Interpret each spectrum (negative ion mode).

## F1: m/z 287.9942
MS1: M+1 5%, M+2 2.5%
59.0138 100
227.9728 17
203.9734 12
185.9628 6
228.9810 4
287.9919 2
Precursor loses C2H4O2 to 227.9728. Candidate ion formulas, none certain: C8H8N3O5P2-, score 0.63; C6H11NO8PS-, score 0.10. The first would be C8H9N3O5P2 as [M-H]-. If C8H8N3O5P2-: main product ions: 227.9728 C6H4N3O3P2-, 203.9734 C4H4N3O3P2-, 59.0138 C2H3O2-. Observed at 18.2 min. Energy setting: 30.

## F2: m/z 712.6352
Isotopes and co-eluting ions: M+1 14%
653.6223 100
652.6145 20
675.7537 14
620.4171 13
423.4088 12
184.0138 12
Precursor loses C2H4O2 to 652.6145. Candidate ion formulas, none certain: C45H82N3O3-, score 0.35. Observed at 18.2 min. Energy setting: 30.

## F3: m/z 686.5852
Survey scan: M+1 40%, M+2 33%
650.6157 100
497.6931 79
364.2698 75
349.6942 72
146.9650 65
Reads as inorganic or metal-containing ion. Observed at 18.2 min. Energy setting: 30.

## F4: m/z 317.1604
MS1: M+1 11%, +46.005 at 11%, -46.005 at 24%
59.0138 100 C2H3O2-
99.0450 40 C5H7O2-
235.9745 34
87.0087 23 C3H3O3-
317.1598 21 C15H25O7- precursor
113.0606 21 C6H9O2-
234.9772 19
57.0344 17 C3H5O-
175.1007 15
Best ion formula, uncertain: C15H25O7-. Observed at 18.2 min. Energy setting: 30.

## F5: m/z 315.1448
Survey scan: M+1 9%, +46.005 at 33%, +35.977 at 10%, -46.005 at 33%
59.0137 100 C2H3O2-
87.0089 43 C3H3O3-
73.0297 19 C3H5O2-
241.9631 18
84.0651 17
77.9994 16
Best ion formula, uncertain: C15H23O7-. Observed at 18.2 min. Energy setting: 30.

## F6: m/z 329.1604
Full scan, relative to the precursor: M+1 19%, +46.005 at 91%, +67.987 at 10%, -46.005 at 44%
329.1620 100 C16H25O7- precursor
59.0139 94 C2H3O2-
87.0089 54 C3H3O3-
143.0711 38 C7H11O3-
172.8704 36
210.7767 32
57.0348 30 C3H5O-
60.0640 27
Best ion formula, uncertain: C16H25O7-. Observed at 18.2 min. Energy setting: 30.

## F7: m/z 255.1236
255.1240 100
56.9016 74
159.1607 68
Best ion formula, uncertain: C13H19O5-. A better scan would help confirm this. The spectrum may be mixed. Observed at 18.2 min. Energy setting: 30.

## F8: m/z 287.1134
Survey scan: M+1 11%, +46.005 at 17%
59.0138 100 C2H3O2-
227.9725 15
203.9740 9
185.9622 5
228.9813 4
287.1148 4 C13H19O7- precursor
168.9579 3
Best ion formula, uncertain: C13H19O7-. Observed at 18.2 min. Energy setting: 30.

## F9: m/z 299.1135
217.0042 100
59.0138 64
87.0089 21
Best ion formula, uncertain: C14H19O7-. A better scan would help confirm this. The spectrum may be mixed. Observed at 18.2 min. Energy setting: 30.

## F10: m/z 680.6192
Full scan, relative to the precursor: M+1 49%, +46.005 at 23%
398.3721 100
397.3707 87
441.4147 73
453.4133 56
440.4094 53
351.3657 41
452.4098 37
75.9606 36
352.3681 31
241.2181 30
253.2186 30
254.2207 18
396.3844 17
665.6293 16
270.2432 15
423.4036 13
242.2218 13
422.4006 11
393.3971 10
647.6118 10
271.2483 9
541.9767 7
The ion is C42H82NO5-. A better scan would help confirm this. Observed at 18.2 min. Energy setting: 30.

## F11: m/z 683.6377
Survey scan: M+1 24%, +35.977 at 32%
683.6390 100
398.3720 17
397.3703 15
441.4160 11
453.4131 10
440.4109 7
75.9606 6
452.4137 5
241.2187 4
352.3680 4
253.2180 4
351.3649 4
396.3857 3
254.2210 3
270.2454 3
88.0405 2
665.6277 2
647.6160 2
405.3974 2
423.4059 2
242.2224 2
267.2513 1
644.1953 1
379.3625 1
The ion is C42H84NO5-. What was isolated is the M+1 isotope of that ion. Observed at 18.2 min. Energy setting: 30.

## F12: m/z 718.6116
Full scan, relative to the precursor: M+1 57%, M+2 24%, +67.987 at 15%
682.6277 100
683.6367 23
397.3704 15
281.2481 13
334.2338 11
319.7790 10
The ion is C42H85ClNO5-. Another ion of the same compound would help confirm this. Some main peaks are unassigned, so the spectrum may be mixed. Observed at 18.2 min. Energy setting: 30.

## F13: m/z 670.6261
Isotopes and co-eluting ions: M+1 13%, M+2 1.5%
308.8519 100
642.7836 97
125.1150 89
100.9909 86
Best ion formula, uncertain: C41H82NO5-. What was isolated is the M+2 isotope of that ion. Observed at 18.2 min. Energy setting: 30.

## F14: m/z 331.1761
59.0138 100 C2H3O2-
271.1186 20 C13H19O6- (loss of C3H8O)
219.9100 13
68.0142 10
Best ion formula, uncertain: C16H27O7-. The spectrum may be mixed. Observed at 18.2 min. Energy setting: 30.

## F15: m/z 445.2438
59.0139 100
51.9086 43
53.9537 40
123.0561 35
Best ion formula, uncertain: C22H37O9-. A better scan would help confirm this. Some main peaks are unassigned, so the spectrum may be mixed. The spectrum may be mixed. Observed at 18.2 min. Energy setting: 30.

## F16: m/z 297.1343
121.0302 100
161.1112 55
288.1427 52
The ion is C15H21O6-. A better scan would help confirm this. The spectrum may be mixed. Observed at 18.2 min. Energy setting: 30.

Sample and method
Acquired on: Thermo Orbitrap ID-X Tribrid
Run type: pooled QC
Method: negative mode lipidomics, C18
Sample: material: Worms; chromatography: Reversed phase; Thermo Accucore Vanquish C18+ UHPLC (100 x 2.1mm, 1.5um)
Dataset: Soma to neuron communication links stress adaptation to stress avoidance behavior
